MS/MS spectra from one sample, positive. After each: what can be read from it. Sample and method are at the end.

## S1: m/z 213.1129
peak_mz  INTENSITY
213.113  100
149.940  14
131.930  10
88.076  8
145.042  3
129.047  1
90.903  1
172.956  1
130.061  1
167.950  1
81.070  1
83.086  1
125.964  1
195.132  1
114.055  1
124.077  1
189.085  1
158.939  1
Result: Formula: undetermined. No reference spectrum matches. tR 144 s.

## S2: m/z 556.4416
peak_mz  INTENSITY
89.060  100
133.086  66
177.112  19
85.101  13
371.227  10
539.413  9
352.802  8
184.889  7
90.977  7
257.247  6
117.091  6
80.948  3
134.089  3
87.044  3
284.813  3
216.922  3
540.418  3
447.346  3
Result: Tentatively Octaethylene glycol monododecyl ether, CCCCCCCCCCCCOCCOCCOCCOCCOCCOCCOCCOCCO or a related isomer (C28H58O9, [M+NH4]+). tR 148 s.
Peak assignments: 85.101 C6H13+; 89.060 C4H9O2+; 117.091 C6H13O2+; 133.086 C6H13O3+; 177.112 C8H17O4+; 257.247 C16H33O2+; 371.227 C16H35O9+
Chance of each structure for C28H58O9 [M+NH4]+: Octaethylene glycol monododecyl ether, CCCCCCCCCCCCOCCOCCOCCOCCOCCOCCOCCOCCO (0.56); something else (0.44)

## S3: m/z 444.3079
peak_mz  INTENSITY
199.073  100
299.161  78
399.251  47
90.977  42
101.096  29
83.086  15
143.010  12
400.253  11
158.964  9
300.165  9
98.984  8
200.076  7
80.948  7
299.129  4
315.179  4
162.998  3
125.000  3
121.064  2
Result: C20H47NO7P+; most likely C20H43O7P as [M+NH4]+. No structure assigned. tR 138 s.
Peak assignments: 83.086 C6H11+; 98.984 H4O4P+; 101.096 C6H13O+; 143.010 C2H8O5P+; 199.073 C6H16O5P+; 299.161 C12H28O6P+; 399.251 C18H40O7P+
Chance of each structure for C20H43O7P [M+NH4]+: CCCCCCOCCOP(=O)(OCCOCCCC)OCCOCCCC (in silico) (0.10); something else (0.90)

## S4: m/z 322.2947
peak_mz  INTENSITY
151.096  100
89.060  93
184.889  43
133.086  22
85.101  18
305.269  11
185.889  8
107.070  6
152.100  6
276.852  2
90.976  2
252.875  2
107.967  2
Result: Tentatively 2-[2-(2-undecoxyethoxy)ethoxy]ethanol, CCCCCCCCCCCOCCOCCOCCO or a related isomer (C17H36O4, [M+NH4]+). Likely class: Organooxygen compounds. tR 143 s.
Peak assignments: 85.101 C6H13+; 107.070 C4H11O3+; 151.096 C6H15O4+; 305.269 C17H37O4+
Chance of each structure for C17H36O4 [M+NH4]+: 2-[2-(2-undecoxyethoxy)ethoxy]ethanol, CCCCCCCCCCCOCCOCCOCCO (0.67); 2-[2-[2-(9-methyldecoxy)ethoxy]ethoxy]ethanol, CC(C)CCCCCCCCOCCOCCOCCO (0.07); something else (0.26)

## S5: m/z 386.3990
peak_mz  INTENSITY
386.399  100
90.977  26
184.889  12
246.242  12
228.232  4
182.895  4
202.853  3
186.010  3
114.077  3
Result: Ion formula probably C24H52NO2+. tR 139 s.

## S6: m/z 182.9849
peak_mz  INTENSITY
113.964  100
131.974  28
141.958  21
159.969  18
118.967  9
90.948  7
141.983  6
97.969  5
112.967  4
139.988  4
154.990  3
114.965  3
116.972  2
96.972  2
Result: Likely inorganic or metal-containing ion. tR 139 s.

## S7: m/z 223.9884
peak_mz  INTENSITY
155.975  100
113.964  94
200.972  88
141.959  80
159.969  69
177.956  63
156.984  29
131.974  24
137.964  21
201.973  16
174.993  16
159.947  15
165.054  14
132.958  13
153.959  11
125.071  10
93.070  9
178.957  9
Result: Likely inorganic or metal-containing ion. tR 140 s.

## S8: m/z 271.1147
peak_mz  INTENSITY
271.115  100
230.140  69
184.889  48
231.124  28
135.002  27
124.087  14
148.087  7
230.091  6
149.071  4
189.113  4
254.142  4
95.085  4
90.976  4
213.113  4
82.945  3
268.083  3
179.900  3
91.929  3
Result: Formula: undetermined. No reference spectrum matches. tR 149 s.

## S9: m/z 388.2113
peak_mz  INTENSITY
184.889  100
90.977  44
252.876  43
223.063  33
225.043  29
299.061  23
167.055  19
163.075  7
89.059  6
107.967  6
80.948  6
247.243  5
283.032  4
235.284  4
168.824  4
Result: Ion formula probably C22H30NO5+. This scan alone may not settle the call. Much of the strong signal is not assigned to this ion. tR 138 s.

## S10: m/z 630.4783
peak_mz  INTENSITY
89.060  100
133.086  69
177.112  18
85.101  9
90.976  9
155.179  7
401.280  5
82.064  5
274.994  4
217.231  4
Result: Ion formula probably C31H68NO11+. Likely class: Organooxygen compounds. tR 141 s.
Peak assignments: 85.101 C6H13+; 89.060 C4H9O2+; 133.086 C6H13O3+; 155.179 C11H23+; 177.112 C8H17O4+
Chance of each structure for C31H64O11 [M+NH4]+: CCCCCCCCCCCOCCOCCOCCOCCOCCOCCOCCOCCOCCOCCO (0.30); CCCCCCCCCCOCC(C)OCCOCCOCCOCCOCCOCCOCCOCCOCCO (in silico) (0.04); something else (0.66)

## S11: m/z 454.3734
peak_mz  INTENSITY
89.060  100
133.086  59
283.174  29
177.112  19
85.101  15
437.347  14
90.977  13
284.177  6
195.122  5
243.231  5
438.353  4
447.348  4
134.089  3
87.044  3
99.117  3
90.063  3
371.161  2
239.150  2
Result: Tentatively CCCCCCCCCCCOCCOCCOCCOCCOCCOCCO or a related isomer (C23H48O7, [M+NH4]+). tR 143 s.
Peak assignments: 85.101 C6H13+; 89.060 C4H9O2+; 133.086 C6H13O3+; 177.112 C8H17O4+; 195.122 C8H19O5+; 243.231 C15H31O2+; 283.174 C12H27O7+; 437.347 C23H49O7+
Chance of each structure for C23H48O7 [M+NH4]+: CCCCCCCCCCCOCCOCCOCCOCCOCCOCCO (0.65); something else (0.35)

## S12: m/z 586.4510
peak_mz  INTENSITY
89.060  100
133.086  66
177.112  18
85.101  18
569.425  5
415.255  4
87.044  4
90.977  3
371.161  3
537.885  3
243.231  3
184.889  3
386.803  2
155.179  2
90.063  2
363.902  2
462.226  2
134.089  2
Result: Tentatively CCCCCCCCCCCOCCOCCOCCOCCOCCOCCOCCOCCOCCO or a related isomer (C29H60O10, [M+NH4]+). Likely class: Organooxygen compounds. tR 139 s.
Peak assignments: 85.101 C6H13+; 89.060 C4H9O2+; 133.086 C6H13O3+; 177.112 C8H17O4+; 569.425 C29H61O10+
Chance of each structure for C29H60O10 [M+NH4]+: CCCCCCCCCCCOCCOCCOCCOCCOCCOCCOCCOCCOCCO (0.70); something else (0.30)

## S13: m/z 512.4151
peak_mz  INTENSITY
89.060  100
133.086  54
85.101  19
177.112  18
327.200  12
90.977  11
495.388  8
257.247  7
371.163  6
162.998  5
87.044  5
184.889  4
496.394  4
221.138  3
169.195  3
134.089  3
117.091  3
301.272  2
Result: Tentatively Dodecylheptaglycol, CCCCCCCCCCCCOCCOCCOCCOCCOCCOCCOCCO or a related isomer (C26H54O8, [M+NH4]+). Likely class: Organooxygen compounds. tR 149 s.
Peak assignments: 85.101 C6H13+; 87.044 C4H7O2+; 89.060 C4H9O2+; 133.086 C6H13O3+; 177.112 C8H17O4+; 257.247 C16H33O2+; 327.200 C14H31O8+; 495.388 C26H55O8+
Chance of each structure for C26H54O8 [M+NH4]+: Dodecylheptaglycol, CCCCCCCCCCCCOCCOCCOCCOCCOCCOCCOCCO (0.69); something else (0.31)

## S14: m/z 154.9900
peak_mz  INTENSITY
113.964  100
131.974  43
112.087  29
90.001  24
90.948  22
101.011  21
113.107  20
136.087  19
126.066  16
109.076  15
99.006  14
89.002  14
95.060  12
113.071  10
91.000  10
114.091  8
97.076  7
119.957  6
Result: Likely iron adduct ion: FeC4H7N2O+. tR 150 s.

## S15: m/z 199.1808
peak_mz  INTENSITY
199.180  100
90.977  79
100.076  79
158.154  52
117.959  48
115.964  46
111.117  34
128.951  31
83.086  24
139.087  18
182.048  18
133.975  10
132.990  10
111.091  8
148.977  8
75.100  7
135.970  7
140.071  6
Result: Ion formula probably C11H23N2O+. The call may need more than this one scan. tR 149 s.

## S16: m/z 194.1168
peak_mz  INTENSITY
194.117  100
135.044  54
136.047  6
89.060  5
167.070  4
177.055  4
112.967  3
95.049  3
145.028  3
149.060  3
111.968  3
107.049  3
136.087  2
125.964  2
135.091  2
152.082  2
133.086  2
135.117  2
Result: The ion is C11H16NO2+. This scan alone may not settle the call. tR 141 s.
Peak assignments: 95.049 C6H7O+; 107.049 C7H7O+; 135.044 C8H7O2+; 149.060 C9H9O2+; 194.117 C11H16NO2+ precursor

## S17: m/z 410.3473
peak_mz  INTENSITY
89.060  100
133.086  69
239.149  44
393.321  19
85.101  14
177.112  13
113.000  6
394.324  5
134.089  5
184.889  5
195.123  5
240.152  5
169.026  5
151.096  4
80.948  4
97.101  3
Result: Tentatively 2-[2-[2-[2-(2-undecoxyethoxy)ethoxy]ethoxy]ethoxy]ethanol, CCCCCCCCCCCOCCOCCOCCOCCOCCO or a related isomer (C21H44O6, [M+NH4]+). Likely class: Organooxygen compounds. tR 143 s.
Peak assignments: 85.101 C6H13+; 151.096 C6H15O4+; 195.123 C8H19O5+; 239.149 C10H23O6+; 393.321 C21H45O6+
Chance of each structure for C21H44O6 [M+NH4]+: 2-[2-[2-[2-(2-undecoxyethoxy)ethoxy]ethoxy]ethoxy]ethanol, CCCCCCCCCCCOCCOCCOCCOCCOCCO (0.66); CC(C)CCCCCCCCOCCOCCOCCOCCOCCO (0.05); something else (0.29)

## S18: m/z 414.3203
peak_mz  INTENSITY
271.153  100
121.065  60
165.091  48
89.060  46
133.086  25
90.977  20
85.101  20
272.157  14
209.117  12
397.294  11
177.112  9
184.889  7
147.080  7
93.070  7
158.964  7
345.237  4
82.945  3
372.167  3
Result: C23H44NO5+; most likely C23H40O5 as [M+NH4]+. No structure assigned. tR 145 s.
Peak assignments: 85.101 C6H13+; 93.070 C7H9+; 121.065 C8H9O+; 147.080 C10H11O+; 165.091 C10H13O2+; 209.117 C12H17O3+; 271.153 C14H23O5+; 397.294 C23H41O5+
Chance of each structure for C23H40O5 [M+NH4]+: CCCCCCC(C)(C)c1ccc(OCCOCCOCCOCCO)cc1 (0.30); something else (0.70)

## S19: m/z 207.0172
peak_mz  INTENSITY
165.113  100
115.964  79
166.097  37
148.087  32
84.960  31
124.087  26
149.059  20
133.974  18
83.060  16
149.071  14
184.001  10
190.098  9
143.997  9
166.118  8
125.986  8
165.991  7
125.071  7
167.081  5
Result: Formula: undetermined. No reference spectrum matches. tR 144 s.

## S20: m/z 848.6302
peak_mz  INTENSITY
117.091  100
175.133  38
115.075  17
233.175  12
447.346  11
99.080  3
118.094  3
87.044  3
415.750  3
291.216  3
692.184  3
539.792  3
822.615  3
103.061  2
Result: [M+NH4]+ of C42H86O15, probably CC(O)COC(C)COC(C)COC(C)COC(C)COC(C)COC(C)COC(C)COC(C)COC(C)COC(C)COC(C)COC(C)COC(C)CO. Likely class: Organooxygen compounds. tR 136 s.
Peak assignments: 115.075 C6H11O2+; 117.091 C6H13O2+; 175.133 C9H19O3+; 233.175 C12H25O4+; 447.346 C28H47O4+
Chance of each structure for C42H86O15 [M+NH4]+: CC(O)COC(C)COC(C)COC(C)COC(C)COC(C)COC(C)COC(C)COC(C)COC(C)COC(C)COC(C)COC(C)COC(C)CO (0.77); something else (0.23)

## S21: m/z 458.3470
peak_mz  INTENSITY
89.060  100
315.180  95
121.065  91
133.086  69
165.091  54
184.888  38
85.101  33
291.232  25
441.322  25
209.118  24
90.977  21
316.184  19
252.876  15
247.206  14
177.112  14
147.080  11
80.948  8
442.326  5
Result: Tentatively CCCCCCCCCc1ccc(OCCOCCOCCOCCOCCO)cc1 or a related isomer (C25H44O6, [M+NH4]+). Likely class: Benzene and substituted derivatives. tR 145 s.
Peak assignments: 85.101 C6H13+; 121.065 C8H9O+; 147.080 C10H11O+; 165.091 C10H13O2+; 209.118 C12H17O3+; 247.206 C17H27O+; 315.180 C16H27O6+; 441.322 C25H45O6+
Chance of each structure for C25H44O6 [M+NH4]+: CCCCCCC(C)(C)c1ccc(OCCOCCOCCOCCOCCO)cc1 (0.28); CCCCCCCCCc1ccc(OCCOCCOCCOCCOCCO)cc1 (0.14); something else (0.58)

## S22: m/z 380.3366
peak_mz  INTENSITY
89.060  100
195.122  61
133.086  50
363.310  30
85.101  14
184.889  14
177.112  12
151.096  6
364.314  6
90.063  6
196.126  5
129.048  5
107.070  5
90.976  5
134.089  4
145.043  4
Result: [M+NH4]+ of C20H42O5; probably 3,6,9,12-Tetraoxatetracosan-1-ol, CCCCCCCCCCCCOCCOCCOCCOCCO or a near isomer. tR 150 s.
Peak assignments: 85.101 C6H13+; 107.070 C4H11O3+; 151.096 C6H15O4+; 195.122 C8H19O5+; 363.310 C20H43O5+
Chance of each structure for C20H42O5 [M+NH4]+: 3,6,9,12-Tetraoxatetracosan-1-ol, CCCCCCCCCCCCOCCOCCOCCOCCO (0.81); something else (0.19)

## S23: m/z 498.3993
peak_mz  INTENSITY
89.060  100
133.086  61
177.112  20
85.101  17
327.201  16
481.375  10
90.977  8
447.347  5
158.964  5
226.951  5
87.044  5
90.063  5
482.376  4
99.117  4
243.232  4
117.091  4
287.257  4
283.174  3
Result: Tentatively CCCCCCCCCCCOCCOCCOCCOCCOCCOCCOCCO or a related isomer (C25H52O8, [M+NH4]+). Likely class: Organooxygen compounds. tR 141 s.
Peak assignments: 85.101 C6H13+; 87.044 C4H7O2+; 89.060 C4H9O2+; 133.086 C6H13O3+; 177.112 C8H17O4+; 327.201 C14H31O8+; 481.375 C25H53O8+
Chance of each structure for C25H52O8 [M+NH4]+: CCCCCCCCCCCOCCOCCOCCOCCOCCOCCOCCO (0.56); something else (0.44)

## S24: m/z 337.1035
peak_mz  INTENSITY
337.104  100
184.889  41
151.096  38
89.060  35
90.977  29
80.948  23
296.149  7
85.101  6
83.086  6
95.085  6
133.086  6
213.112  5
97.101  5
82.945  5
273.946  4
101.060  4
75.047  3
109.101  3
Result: Ion formula probably C18H18NaO5+. This ion alone may not settle the call. tR 147 s.

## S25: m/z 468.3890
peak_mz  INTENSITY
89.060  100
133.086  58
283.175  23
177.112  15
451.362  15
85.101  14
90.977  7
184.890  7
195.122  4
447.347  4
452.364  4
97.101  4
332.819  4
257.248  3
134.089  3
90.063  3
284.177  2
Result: C24H54NO7+; most likely C24H50O7 as [M+NH4]+. No structure assigned. Likely class: Organooxygen compounds. tR 149 s.
Peak assignments: 85.101 C6H13+; 195.122 C8H19O5+; 283.175 C12H27O7+; 451.362 C24H51O7+
Chance of each structure for C24H50O7 [M+NH4]+: Hexaethylene glycol monododecyl ether, CCCCCCCCCCCCOCCOCCOCCOCCOCCOCCO (0.38); CCCCCCCCCCC(C)OCCOCCOCCOCCOCCOCCO (in silico) (0.05); something else (0.57)

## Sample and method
Mass spectrometer: Q Exactive
Sample: method: C18 UHPLC, Q Exactive, positive mode; run type: blank
Dataset: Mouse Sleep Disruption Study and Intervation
